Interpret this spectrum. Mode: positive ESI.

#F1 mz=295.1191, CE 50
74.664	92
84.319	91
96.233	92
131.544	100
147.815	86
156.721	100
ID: Ion formula probably C19H16N2Na+. Another ion of the same compound would help confirm this. Some main peaks are unassigned, so the spectrum may be mixed. It comes off at 498 s.

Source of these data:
Mass spectrometer: Thermo Orbitrap Exploris 240
This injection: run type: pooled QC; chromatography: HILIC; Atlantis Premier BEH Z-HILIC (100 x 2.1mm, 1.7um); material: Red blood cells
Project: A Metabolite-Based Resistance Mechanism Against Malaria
